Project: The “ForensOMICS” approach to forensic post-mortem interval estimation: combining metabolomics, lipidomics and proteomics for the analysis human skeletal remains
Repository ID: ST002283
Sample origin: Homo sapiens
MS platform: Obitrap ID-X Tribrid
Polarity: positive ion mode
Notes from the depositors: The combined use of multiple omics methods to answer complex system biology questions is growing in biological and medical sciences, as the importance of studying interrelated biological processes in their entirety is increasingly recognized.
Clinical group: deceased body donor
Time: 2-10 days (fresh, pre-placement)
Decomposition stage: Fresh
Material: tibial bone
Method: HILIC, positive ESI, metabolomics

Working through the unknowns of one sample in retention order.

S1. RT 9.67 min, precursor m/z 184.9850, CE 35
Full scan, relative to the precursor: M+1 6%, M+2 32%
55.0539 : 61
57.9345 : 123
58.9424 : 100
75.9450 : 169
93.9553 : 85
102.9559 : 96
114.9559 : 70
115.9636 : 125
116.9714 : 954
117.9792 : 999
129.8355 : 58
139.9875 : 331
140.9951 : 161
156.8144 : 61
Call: Reads as inorganic or metal-containing ion. Confidence 0.80.

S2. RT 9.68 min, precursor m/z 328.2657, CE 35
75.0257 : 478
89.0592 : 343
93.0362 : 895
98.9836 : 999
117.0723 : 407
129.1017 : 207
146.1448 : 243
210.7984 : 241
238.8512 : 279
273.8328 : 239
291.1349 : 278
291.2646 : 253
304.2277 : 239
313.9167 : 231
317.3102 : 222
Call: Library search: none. No formula scored well. The spectrum may be mixed.

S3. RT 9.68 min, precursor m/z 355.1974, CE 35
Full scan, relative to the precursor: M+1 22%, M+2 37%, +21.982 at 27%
70.0647 : 326 [C4H8N+]
86.9261 : 183
90.9764 : 219
98.1149 : 206
144.1340 : 175
185.1276 : 999 [C9H17N2O2+]
197.2463 : 231
216.0605 : 192 [C7H10N3O5+]
243.2480 : 207
355.1967 : 264 [C16H27N4O5+ (precursor)]
Call: Ion C16H27N4O5+, likely [M+H]+ of C16H26N4O5; structure open. This scan alone may not settle the call. Confidence 0.88.
Structure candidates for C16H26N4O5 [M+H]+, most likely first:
O=C(NCC(=O)N1CCCC1C(=O)N1CCOCC1)C1CC(O)CN1 (in silico): 0.10
other: 0.90

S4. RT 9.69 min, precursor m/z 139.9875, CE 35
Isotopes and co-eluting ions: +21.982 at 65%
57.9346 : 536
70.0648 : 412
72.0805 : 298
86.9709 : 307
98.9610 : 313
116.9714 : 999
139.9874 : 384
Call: Reads as inorganic or metal-containing ion. Confidence 0.80.

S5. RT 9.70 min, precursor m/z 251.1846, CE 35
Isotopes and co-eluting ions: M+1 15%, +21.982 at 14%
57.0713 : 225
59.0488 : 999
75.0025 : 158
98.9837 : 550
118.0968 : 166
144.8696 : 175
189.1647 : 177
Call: The ion is C12H27O5+. This scan alone may not settle the call. Some main peaks are unassigned, so the spectrum may be mixed.

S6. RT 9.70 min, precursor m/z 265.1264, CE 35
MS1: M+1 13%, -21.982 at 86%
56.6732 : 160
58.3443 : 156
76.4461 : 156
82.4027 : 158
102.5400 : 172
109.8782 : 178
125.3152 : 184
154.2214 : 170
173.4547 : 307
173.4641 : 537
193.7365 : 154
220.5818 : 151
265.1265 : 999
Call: Ion formula probably C10H18N4NaO3+. This scan alone may not settle the call. Some main peaks are unassigned, so the spectrum may be mixed.

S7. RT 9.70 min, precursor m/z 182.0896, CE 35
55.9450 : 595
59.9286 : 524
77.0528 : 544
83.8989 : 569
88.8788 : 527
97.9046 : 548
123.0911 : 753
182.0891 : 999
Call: Ion formula probably C6H13N3NaO2+. This ion alone may not settle the call. Some main peaks are unassigned, so the spectrum may be mixed.

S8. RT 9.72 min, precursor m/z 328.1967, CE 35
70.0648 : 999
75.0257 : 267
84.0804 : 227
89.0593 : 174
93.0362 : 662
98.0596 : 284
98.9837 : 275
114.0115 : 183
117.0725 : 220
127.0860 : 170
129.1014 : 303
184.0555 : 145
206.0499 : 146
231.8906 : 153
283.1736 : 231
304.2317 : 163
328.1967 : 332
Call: Ion C14H26N5O4+, likely [M+H]+ of C14H25N5O4; structure open. The spectrum may be mixed.

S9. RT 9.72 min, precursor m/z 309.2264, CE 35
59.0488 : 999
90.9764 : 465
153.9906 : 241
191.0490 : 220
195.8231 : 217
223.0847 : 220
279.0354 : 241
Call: Ion formula probably C15H33O6+. This scan alone may not settle the call.

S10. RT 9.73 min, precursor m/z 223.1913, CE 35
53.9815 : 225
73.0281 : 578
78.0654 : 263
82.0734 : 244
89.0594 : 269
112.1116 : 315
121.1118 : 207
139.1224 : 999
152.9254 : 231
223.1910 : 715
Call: The ion is C12H23N4+. This scan alone may not settle the call. The spectrum may be mixed.

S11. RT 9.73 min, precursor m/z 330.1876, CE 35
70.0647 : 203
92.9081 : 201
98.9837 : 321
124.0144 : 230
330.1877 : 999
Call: The ion is C12H24N7O4+. This scan alone may not settle the call.

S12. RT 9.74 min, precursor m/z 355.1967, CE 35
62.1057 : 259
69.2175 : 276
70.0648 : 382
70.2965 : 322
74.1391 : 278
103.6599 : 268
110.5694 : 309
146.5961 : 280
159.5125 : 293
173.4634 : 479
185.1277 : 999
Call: The ion is C16H27N4O5+. This scan alone may not settle the call. Some main peaks are unassigned, so the spectrum may be mixed. The spectrum may be mixed.

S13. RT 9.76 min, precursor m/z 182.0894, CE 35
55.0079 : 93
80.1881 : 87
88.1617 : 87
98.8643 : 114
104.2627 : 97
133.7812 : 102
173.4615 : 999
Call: Ion formula probably C6H13N3NaO2+. This ion alone may not settle the call. Some main peaks are unassigned, so the spectrum may be mixed. The spectrum may be mixed.

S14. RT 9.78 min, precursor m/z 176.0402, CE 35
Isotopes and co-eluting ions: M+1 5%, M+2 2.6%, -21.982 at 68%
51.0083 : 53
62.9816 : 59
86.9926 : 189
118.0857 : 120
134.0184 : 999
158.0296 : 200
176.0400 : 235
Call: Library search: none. No formula scored well. Losses from the precursor: H2O to 158.0296.

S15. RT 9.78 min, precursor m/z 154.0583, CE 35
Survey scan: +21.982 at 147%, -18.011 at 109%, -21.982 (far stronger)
52.9274 : 41
62.6345 : 35
63.4983 : 38
67.6039 : 32
76.6551 : 48
86.1402 : 45
88.9825 : 42
96.1899 : 41
103.7813 : 39
120.3783 : 48
120.7337 : 43
121.2334 : 42
131.6452 : 40
136.0476 : 999 [C4H7N3NaO+ (loss of H2O)]
149.7895 : 38
Call: Ion C4H9N3NaO2+, likely [M+Na]+ of C4H9N3O2; structure open. Confidence 0.78.
Structure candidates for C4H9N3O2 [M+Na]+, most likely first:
Creatine, CN(CC(=O)O)C(=N)N: 0.48
other: 0.52

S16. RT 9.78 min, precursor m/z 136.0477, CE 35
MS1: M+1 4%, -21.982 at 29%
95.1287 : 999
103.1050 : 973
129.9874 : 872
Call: Ion formula probably C4H7N3NaO+. Some main peaks are unassigned, so the spectrum may be mixed.

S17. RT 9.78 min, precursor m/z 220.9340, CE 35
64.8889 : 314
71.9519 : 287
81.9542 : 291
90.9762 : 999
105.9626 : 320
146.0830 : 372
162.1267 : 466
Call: Reads as inorganic or metal-containing ion. Confidence 0.65.

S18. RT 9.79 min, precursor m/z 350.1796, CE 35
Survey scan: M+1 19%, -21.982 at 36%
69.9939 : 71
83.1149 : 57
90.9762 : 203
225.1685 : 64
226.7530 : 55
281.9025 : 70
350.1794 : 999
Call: Ion formula probably C14H25N5NaO4+. This ion alone may not settle the call.

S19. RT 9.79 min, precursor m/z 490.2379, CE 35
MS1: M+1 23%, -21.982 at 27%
80.9679 : 31
165.8169 : 30
174.2251 : 30
240.0233 : 32
291.1418 : 62 [C12H20N4NaO3+]
348.1630 : 69 [C14H23N5NaO4+]
360.1067 : 30
362.1788 : 51 [C15H25N5NaO4+]
427.8497 : 29
490.2374 : 999 [C20H33N7NaO6+ (precursor)]
Call: Ion formula probably C20H33N7NaO6+. This ion alone may not settle the call. Confidence 0.66.

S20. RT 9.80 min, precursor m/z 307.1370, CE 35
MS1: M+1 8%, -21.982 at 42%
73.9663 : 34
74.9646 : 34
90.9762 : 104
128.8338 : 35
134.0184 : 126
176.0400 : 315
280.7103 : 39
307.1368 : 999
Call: Ion formula probably C12H20N4NaO4+. This scan alone may not settle the call.

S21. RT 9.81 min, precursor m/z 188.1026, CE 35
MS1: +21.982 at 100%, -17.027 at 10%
58.0648 : 48 [C3H8N+]
68.0491 : 162 [C4H6N+]
86.0596 : 999 [C4H8NO+]
142.1370 : 35
143.0809 : 115 [C6H11N2O2+ (loss of CH3NO)]
171.0755 : 49 [C7H11N2O3+ (loss of NH3)]
188.1024 : 63 [C7H14N3O3+ (precursor)]
Call: [M+H]+ of C7H13N3O3; a weak lead is N-(2-amino-2-oxoethyl)-4-hydroxypyrrolidine-2-carboxamide, NC(=O)CNC(=O)C1CC(O)CN1 or something close to it. Likely class: Carboxylic acids and derivatives. Confidence 0.67.
Structure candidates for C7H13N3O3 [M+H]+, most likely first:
N-(2-amino-2-oxoethyl)-4-hydroxypyrrolidine-2-carboxamide, NC(=O)CNC(=O)C1CC(O)CN1: 0.67
other: 0.33

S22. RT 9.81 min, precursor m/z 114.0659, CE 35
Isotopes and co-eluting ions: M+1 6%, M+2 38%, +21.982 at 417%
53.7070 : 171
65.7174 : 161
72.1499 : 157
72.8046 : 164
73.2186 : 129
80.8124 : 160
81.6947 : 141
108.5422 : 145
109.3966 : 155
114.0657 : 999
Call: The ion is C4H8N3O+. This scan alone may not settle the call.
